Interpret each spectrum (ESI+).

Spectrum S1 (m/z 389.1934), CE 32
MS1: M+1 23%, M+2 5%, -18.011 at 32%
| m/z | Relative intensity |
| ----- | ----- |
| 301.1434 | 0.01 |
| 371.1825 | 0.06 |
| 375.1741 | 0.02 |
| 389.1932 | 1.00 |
Likely formula C20H30O6 ([M+Na]+, ion C20H30NaO6+). Elutes at 9.5 min.
Fragment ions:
  389.1932 = C20H30NaO6+ precursor
  371.1825 = C20H28NaO5+ (loss of H2O)
  301.1434 = C18H21O4+ (loss of C2H9NaO2)
Chance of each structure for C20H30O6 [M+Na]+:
  CC(C)C(=O)C1=C(O)C2(O)C(CC3C(C)(C)C(C(C)(C)O)CC32O)C1=O, p=0.08
  something else, p=0.92

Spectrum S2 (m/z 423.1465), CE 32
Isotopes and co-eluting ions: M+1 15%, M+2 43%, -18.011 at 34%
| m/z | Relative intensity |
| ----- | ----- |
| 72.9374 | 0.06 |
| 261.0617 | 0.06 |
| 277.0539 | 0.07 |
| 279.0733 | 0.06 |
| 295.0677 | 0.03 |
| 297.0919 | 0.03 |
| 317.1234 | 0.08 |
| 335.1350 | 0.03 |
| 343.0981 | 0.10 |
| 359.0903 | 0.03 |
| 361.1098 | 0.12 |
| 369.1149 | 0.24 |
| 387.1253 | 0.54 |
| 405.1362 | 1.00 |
Tentative formulas, best first: C19H21F2N4O5+ (score 0.09, explains 87%). Losses from the precursor: H2O to 405.1362, 2 H2O to 387.1253, 3 H2O to 369.1149. Elutes at 9.5 min.

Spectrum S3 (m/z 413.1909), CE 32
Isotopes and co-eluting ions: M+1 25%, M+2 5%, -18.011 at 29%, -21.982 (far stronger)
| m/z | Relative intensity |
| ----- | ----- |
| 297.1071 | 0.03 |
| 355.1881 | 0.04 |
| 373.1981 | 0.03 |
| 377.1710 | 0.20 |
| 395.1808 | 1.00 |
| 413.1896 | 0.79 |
Losses from the precursor: H2O to 395.1808, 2 H2O to 377.1710. Elutes at 9.5 min.

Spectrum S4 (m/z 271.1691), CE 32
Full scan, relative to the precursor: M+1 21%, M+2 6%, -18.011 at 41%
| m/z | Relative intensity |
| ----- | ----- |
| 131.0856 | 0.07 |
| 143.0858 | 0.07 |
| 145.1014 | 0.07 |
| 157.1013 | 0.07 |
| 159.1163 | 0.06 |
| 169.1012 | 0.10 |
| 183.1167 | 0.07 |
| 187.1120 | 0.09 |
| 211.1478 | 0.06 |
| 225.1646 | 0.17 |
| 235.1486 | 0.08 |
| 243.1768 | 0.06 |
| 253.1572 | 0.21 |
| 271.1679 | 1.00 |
Ion formula C18H23O2+; adduct and structure open. Elutes at 9.5 min.
Fragment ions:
  271.1679 = C18H23O2+ precursor
  235.1486 = C18H19+ (loss of 2 H2O)
  225.1646 = C17H21+ (loss of CH2O2)
  211.1478 = C16H19+ (loss of C2H4O2)
  187.1120 = C13H15O+ (loss of C5H8O)
  183.1167 = C14H15+ (loss of C4H8O2)
  169.1012 = C13H13+
  159.1163 = C12H15+
  157.1013 = C12H13+
  145.1014 = C11H13+
  143.0858 = C11H11+
  131.0856 = C10H11+

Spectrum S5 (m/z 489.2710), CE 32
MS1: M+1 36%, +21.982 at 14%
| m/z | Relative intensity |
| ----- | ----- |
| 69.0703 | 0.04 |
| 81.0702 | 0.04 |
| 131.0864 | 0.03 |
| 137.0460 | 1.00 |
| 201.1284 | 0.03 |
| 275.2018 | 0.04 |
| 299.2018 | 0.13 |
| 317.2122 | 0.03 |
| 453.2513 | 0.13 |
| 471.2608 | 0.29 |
Ion formula probably C25H37N4O6+. Elutes at 9.5 min.
Fragment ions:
  471.2608 = C25H35N4O5+ (loss of H2O)
  453.2513 = C25H33N4O4+ (loss of 2 H2O)
  299.2018 = C20H27O2+
  137.0460 = C5H5N4O+

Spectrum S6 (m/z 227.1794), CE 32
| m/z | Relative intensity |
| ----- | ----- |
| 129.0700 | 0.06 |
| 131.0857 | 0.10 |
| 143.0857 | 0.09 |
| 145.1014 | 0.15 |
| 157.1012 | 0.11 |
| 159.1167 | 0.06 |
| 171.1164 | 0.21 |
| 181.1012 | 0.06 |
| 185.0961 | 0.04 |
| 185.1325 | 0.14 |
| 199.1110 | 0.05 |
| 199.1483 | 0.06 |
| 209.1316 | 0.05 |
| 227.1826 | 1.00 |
Tentative formulas, best first: C17H23+ (score 0.83, explains 72%). If C17H23+: assigned ions: 199.1483 C15H19+, 185.1325 C14H17+, 171.1164 C13H15+, 159.1167 C12H15+, 157.1012 C12H13+, 145.1014 C11H13+, 143.0857 C11H11+, 131.0857 C10H11+, 129.0700 C10H9+. Losses from the precursor: C3H6 to 185.1325, C4H8 to 171.1164. The spectrum may be mixed. Elutes at 9.5 min.

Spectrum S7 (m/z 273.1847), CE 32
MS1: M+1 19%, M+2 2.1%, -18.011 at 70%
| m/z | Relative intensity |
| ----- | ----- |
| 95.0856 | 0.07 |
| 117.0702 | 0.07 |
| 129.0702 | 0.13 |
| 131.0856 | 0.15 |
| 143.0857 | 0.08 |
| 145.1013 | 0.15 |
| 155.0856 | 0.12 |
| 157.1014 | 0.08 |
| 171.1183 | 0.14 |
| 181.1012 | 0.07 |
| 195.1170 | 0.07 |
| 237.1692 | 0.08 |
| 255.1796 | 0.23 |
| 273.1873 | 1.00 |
Small ions: 157.1014 C12H13+, 155.0856 C12H11+, 145.1013 C11H13+, 143.0857 C11H11+, 131.0856 C10H11+, 129.0702 C10H9+, 117.0702 C9H9+, 95.0856 C7H11+. Elutes at 9.5 min.

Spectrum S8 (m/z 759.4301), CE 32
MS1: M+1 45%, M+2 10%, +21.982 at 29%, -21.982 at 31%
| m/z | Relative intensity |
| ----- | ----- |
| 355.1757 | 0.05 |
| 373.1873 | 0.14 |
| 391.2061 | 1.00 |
Ion formula probably C40H64NaO12+. Another ion of the same compound would help confirm this. Elutes at 9.5 min.
Fragment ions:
  391.2061 = C29H27O+
  373.1873 = C18H29O8+
  355.1757 = C18H27O7+

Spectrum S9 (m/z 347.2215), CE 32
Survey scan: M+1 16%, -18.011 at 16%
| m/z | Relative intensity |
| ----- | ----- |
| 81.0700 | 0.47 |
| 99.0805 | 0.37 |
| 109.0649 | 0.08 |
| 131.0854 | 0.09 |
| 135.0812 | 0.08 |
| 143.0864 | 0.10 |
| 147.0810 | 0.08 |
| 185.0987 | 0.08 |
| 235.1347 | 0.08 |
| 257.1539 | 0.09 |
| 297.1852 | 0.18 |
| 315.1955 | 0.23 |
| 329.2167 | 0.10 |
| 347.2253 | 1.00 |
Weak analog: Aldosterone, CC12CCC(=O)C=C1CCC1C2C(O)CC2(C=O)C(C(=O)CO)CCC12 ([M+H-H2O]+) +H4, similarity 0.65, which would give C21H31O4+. Tentative formulas, best first: C21H31O4+ (score 0.70, explains 66%). If right, neutral C21H30O4, [M+H]+. If C21H31O4+: fragment formulas: 315.1955 C20H27O3+, 297.1852 C20H25O2+, 257.1539 C17H21O2+, 147.0810 C10H11O+, 143.0864 C11H11+, 135.0812 C9H11O+, 131.0854 C10H11+, 109.0649 C7H9O+, 99.0805 C6H11O+, 81.0700 C6H9+. Losses from the precursor: CH4O to 315.1955. Elutes at 9.5 min.

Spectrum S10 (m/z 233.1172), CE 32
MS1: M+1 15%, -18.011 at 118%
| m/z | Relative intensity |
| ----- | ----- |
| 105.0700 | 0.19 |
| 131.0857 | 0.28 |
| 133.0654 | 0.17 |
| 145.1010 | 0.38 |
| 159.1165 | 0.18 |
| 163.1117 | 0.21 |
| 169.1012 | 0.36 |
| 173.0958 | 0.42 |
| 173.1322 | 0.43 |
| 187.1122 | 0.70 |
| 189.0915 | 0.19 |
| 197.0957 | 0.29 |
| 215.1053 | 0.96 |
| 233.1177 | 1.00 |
Ion formula C14H17O3+; adduct and structure open. Elutes at 9.5 min.
Fragment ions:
  233.1177 = C14H17O3+ precursor
  197.0957 = C14H13O+ (loss of 2 H2O)
  189.0915 = C12H13O2+ (loss of C2H4O)
  187.1122 = C13H15O+ (loss of CH2O2)
  173.0958 = C12H13O+ (loss of C2H4O2)
  169.1012 = C13H13+ (loss of CH2O2 + H2O)
  163.1117 = C11H15O+ (loss of C3H2O2)
  159.1165 = C12H15+ (loss of C2H2O3)
  145.1010 = C11H13+ (loss of C3H4O3)
  133.0654 = C9H9O+
  131.0857 = C10H11+
  105.0700 = C8H9+

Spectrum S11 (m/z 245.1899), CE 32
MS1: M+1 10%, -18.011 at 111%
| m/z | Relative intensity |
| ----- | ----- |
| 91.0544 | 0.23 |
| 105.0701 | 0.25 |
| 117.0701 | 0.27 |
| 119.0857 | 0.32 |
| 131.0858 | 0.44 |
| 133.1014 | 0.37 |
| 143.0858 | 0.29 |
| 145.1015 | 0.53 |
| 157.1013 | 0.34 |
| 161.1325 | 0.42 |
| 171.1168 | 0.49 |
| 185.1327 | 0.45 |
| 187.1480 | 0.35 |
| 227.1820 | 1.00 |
Small ions: 171.1168 C13H15+, 161.1325 C12H17+, 157.1013 C12H13+, 145.1015 C11H13+, 143.0858 C11H11+, 133.1014 C10H13+, 131.0858 C10H11+, 119.0857 C9H11+, 117.0701 C9H9+, 105.0701 C8H9+, 91.0544 C7H7+. Commonly read as 91.0544 (benzyl or tropylium), though other structures fit. Elutes at 9.5 min.

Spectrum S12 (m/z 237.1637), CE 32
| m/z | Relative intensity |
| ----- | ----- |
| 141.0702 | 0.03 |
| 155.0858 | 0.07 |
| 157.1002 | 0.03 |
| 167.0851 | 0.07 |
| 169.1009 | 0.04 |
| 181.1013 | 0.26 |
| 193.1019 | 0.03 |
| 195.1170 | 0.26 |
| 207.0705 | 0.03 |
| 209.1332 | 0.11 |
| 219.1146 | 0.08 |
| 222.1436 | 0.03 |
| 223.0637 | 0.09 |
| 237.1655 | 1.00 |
Tentative formulas, best first: C18H21+ (score 0.88, explains 64%). If C18H21+: fragments: 209.1332 C16H17+, 195.1170 C15H15+, 193.1019 C15H13+, 181.1013 C14H13+, 169.1009 C13H13+, 167.0851 C13H11+, 155.0858 C12H11+, 141.0702 C11H9+. Losses from the precursor: C2H4 to 209.1332, C3H6 to 195.1170, C4H8 to 181.1013. The spectrum may be mixed. Elutes at 9.5 min.

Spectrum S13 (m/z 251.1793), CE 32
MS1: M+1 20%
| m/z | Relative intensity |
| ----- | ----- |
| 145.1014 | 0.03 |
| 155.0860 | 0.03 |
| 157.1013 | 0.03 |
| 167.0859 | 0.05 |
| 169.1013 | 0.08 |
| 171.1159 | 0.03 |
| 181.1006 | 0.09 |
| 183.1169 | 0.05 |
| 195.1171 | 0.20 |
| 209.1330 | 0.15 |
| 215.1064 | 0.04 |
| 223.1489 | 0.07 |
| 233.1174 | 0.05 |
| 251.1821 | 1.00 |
Tentative formulas, best first: C19H23+ (score 0.90, explains 83%). If C19H23+: assigned ions: 223.1489 C17H19+, 209.1330 C16H17+, 195.1171 C15H15+, 183.1169 C14H15+, 181.1006 C14H13+, 169.1013 C13H13+, 167.0859 C13H11+, 157.1013 C12H13+, 155.0860 C12H11+, 145.1014 C11H13+. Losses from the precursor: C2H4 to 223.1489, C3H6 to 209.1330, C4H8 to 195.1171, C5H8 to 183.1169. Elutes at 9.5 min.

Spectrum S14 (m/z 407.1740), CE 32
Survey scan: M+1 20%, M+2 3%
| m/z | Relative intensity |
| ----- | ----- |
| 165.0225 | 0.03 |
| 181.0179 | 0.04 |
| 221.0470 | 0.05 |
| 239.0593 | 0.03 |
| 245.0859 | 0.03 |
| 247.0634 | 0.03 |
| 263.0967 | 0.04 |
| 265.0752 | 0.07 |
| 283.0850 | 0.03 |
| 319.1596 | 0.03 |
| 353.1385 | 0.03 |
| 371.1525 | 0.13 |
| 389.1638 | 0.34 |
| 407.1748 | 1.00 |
Losses from the precursor: H2O to 389.1638, 2 H2O to 371.1525. Elutes at 9.5 min.

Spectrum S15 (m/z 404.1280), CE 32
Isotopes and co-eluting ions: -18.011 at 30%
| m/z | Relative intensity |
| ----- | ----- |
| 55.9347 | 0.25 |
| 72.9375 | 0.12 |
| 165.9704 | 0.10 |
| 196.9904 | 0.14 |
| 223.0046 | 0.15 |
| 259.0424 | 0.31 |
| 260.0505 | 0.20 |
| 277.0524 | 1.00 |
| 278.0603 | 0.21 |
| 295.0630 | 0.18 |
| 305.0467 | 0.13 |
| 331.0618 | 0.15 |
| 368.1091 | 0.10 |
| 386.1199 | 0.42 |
Likely iron adduct ion: FeC17H31NO4Cl+. Elutes at 9.5 min.

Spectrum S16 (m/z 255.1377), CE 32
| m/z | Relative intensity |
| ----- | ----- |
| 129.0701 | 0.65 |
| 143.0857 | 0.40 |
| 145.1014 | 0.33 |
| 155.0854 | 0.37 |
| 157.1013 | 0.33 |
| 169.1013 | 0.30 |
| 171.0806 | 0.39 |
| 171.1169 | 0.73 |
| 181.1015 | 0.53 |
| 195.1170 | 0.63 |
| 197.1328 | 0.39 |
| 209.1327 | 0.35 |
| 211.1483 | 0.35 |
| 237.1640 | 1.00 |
Ion formula probably C17H19O2+. The spectrum may be mixed. Elutes at 9.5 min.
Fragment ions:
  211.1483 = C16H19+ (loss of CO2)
  209.1327 = C16H17+ (loss of CH2O2)
  197.1328 = C15H17+ (loss of C2H2O2)
  195.1170 = C15H15+ (loss of C2H4O2)
  181.1015 = C14H13+ (loss of C3H6O2)
  171.1169 = C13H15+ (loss of C4H4O2)
  171.0806 = C12H11O+ (loss of C5H8O)
  169.1013 = C13H13+ (loss of C4H6O2)
  157.1013 = C12H13+ (loss of C5H6O2)
  155.0854 = C12H11+
  145.1014 = C11H13+
  143.0857 = C11H11+
  129.0701 = C10H9+

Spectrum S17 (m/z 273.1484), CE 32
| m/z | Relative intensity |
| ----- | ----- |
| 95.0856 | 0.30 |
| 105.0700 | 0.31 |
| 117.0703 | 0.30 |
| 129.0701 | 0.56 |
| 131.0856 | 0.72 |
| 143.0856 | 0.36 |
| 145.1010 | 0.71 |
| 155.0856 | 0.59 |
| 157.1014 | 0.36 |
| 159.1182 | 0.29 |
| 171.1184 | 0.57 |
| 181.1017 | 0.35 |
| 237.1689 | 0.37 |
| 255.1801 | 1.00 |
Ion formula probably C17H21O3+. Another ion of the same compound would help confirm this. The spectrum may be mixed. Elutes at 9.5 min.
Fragment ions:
  181.1017 = C14H13+ (loss of C3H8O3)
  157.1014 = C12H13+
  155.0856 = C12H11+
  145.1010 = C11H13+
  143.0856 = C11H11+
  131.0856 = C10H11+
  129.0701 = C10H9+
  117.0703 = C9H9+
  105.0700 = C8H9+
  95.0856 = C7H11+

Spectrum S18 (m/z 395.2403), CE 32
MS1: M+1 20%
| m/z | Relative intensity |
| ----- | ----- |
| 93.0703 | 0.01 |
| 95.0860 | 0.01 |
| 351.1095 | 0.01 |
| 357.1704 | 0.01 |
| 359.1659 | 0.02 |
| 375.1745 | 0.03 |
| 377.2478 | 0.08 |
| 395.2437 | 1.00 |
Small ions: 95.0860 C7H11+, 93.0703 C7H9+. Elutes at 9.5 min.

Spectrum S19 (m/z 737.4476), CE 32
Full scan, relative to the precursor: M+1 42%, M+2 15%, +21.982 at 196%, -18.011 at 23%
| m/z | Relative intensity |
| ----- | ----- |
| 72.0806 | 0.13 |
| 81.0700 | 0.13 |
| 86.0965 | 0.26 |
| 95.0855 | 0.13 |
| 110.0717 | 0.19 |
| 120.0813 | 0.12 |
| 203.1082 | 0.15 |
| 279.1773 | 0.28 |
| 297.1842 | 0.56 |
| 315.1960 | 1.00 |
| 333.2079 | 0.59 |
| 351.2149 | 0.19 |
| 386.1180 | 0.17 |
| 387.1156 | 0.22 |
Small ions: 120.0813 C8H10N+, 110.0717 C5H8N3+, 95.0855 C7H11+, 86.0965 C5H12N+, 81.0700 C6H9+, 72.0806 C4H10N+. Commonly read as 110.0717 (histidine immonium), 86.0965 (leucine or isoleucine immonium), though other structures fit. Elutes at 9.6 min.

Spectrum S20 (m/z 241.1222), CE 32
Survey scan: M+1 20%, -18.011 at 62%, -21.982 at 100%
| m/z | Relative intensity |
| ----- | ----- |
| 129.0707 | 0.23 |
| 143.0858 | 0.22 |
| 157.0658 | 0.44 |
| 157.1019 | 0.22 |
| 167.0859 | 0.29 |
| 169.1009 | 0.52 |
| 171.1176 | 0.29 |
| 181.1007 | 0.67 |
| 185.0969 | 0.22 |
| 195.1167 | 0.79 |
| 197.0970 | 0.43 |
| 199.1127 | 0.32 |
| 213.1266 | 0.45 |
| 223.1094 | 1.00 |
Losses from the precursor: CO to 213.1266, C2H2O to 199.1127, CH2O2 to 195.1167, C2H4O2 to 181.1007. Small ions: 171.1176 C13H15+, 169.1009 C13H13+, 157.1019 C12H13+, 143.0858 C11H11+. Elutes at 9.6 min.

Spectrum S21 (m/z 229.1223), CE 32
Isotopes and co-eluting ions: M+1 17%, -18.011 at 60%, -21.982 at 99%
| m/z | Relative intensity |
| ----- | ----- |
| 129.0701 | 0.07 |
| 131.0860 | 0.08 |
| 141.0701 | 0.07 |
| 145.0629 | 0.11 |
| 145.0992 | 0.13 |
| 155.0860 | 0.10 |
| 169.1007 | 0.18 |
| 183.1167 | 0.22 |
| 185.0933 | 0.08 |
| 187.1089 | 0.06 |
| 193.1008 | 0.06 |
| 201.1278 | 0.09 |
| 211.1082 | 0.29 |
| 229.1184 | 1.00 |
Losses from the precursor: CO to 201.1278, 2 H2O to 193.1008, CH2O2 to 183.1167, C2H4O2 to 169.1007. Small ions: 169.1007 C13H13+, 155.0860 C12H11+, 141.0701 C11H9+, 131.0860 C10H11+, 129.0701 C10H9+. Elutes at 9.6 min.

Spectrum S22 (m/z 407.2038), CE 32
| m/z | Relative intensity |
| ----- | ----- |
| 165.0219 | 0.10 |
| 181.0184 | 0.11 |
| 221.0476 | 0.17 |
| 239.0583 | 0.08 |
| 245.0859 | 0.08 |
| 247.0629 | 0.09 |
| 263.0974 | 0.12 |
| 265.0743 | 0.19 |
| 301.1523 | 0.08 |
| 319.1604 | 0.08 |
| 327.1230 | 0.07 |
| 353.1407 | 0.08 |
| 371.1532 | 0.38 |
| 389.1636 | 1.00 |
Ion formula probably C20H32NaO7+. Another ion of the same compound would help confirm this. The spectrum may be mixed. Elutes at 9.6 min.

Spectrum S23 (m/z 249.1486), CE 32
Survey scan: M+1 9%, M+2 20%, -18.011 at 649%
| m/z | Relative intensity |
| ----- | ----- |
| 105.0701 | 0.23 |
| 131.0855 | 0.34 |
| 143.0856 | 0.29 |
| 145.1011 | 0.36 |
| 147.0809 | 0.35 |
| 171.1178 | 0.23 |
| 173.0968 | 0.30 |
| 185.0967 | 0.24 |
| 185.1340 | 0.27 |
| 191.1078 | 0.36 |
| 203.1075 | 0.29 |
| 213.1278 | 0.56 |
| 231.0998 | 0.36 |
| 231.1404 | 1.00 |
Losses from the precursor: 2 H2O to 213.1278, C2H6O to 203.1075. Small ions: 145.1011 C11H13+, 143.0856 C11H11+, 131.0855 C10H11+, 105.0701 C8H9+. Elutes at 9.6 min.

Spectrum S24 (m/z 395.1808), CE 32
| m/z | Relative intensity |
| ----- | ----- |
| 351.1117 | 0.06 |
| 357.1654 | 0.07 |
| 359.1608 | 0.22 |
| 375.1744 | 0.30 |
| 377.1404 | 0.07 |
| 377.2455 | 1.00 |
No confident match or formula. The spectrum may be mixed. Elutes at 9.6 min.

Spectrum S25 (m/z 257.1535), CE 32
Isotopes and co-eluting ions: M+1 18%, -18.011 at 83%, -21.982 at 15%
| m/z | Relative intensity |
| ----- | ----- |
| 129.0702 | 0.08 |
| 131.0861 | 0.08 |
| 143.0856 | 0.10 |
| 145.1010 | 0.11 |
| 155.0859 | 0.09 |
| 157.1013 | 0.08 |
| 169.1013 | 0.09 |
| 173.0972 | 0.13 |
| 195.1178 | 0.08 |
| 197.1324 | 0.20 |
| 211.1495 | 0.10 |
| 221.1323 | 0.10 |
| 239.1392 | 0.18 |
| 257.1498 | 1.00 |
Losses from the precursor: 2 H2O to 221.1323, C2H4O2 to 197.1324. Small ions: 169.1013 C13H13+, 157.1013 C12H13+, 155.0859 C12H11+, 145.1010 C11H13+, 143.0856 C11H11+, 131.0861 C10H11+, 129.0702 C10H9+. Elutes at 9.6 min.

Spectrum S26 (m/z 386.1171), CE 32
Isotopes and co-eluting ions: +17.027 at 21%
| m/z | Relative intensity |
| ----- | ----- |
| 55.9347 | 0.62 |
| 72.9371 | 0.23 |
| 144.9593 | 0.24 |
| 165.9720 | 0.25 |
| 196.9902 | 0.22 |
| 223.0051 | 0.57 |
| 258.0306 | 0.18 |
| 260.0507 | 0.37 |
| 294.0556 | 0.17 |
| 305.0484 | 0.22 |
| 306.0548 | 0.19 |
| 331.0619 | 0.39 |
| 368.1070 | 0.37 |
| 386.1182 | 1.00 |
Likely iron adduct ion: FeC17H29NO3Cl+. Elutes at 9.6 min.

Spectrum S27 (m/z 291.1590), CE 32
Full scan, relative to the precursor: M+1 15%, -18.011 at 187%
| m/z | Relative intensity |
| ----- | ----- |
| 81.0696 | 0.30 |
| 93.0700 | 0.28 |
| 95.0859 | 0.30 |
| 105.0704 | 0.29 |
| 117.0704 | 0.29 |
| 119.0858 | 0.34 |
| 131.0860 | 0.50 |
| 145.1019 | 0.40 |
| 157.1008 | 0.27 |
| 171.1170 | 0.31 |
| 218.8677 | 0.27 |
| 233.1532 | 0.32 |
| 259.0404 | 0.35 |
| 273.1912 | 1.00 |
Ion formula probably C17H23O4+. A better scan would help confirm this. Elutes at 9.6 min.
Fragment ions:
  233.1532 = C15H21O2+ (loss of C2H2O2)
  171.1170 = C13H15+
  157.1008 = C12H13+
  145.1019 = C11H13+
  131.0860 = C10H11+
  119.0858 = C9H11+
  117.0704 = C9H9+
  105.0704 = C8H9+
  95.0859 = C7H11+
  93.0700 = C7H9+
  81.0696 = C6H9+

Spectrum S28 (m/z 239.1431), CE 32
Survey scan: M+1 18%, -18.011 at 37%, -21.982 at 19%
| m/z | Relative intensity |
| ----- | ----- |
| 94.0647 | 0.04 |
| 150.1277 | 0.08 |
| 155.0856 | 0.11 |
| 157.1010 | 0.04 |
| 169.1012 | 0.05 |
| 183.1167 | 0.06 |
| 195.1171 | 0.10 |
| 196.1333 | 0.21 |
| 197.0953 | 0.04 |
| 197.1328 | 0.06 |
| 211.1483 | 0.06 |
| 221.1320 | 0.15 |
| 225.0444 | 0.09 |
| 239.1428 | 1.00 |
Ion formula C17H19O+; adduct and structure open. A better scan would help confirm this. Elutes at 9.6 min.
Fragment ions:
  239.1428 = C17H19O+ precursor
  221.1320 = C17H17+ (loss of H2O)
  211.1483 = C16H19+ (loss of CO)
  197.1328 = C15H17+ (loss of C2H2O)
  197.0953 = C14H13O+ (loss of C3H6)
  195.1171 = C15H15+ (loss of C2H4O)
  183.1167 = C14H15+ (loss of C3H4O)
  169.1012 = C13H13+ (loss of C4H6O)
  157.1010 = C12H13+ (loss of C5H6O)
  155.0856 = C12H11+ (loss of C5H8O)

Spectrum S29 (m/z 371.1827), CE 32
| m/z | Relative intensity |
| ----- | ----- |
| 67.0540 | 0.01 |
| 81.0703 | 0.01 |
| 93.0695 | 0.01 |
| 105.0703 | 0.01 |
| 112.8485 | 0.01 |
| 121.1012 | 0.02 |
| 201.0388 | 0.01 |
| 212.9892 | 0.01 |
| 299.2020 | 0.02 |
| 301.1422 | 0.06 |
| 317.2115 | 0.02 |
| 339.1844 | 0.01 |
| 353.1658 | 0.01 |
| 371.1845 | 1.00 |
Ion formula probably C20H28NaO5+. The spectrum may be mixed. Elutes at 9.6 min.
Fragment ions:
  371.1845 = C20H28NaO5+ precursor
  301.1422 = C16H22NaO4+ (loss of C4H6O)
  121.1012 = C9H13+
  105.0703 = C8H9+
  93.0695 = C7H9+
  81.0703 = C6H9+
  67.0540 = C5H7+

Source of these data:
Source: Homo sapiens
Acquired on: Thermo Q Exactive HF-X Orbitrap
Preparation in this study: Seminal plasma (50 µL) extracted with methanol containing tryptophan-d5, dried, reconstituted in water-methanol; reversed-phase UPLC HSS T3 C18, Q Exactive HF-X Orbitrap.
Material: seminal plasma
Clinical group: normal semen quality
Birth outcome: Not-live birth
Sample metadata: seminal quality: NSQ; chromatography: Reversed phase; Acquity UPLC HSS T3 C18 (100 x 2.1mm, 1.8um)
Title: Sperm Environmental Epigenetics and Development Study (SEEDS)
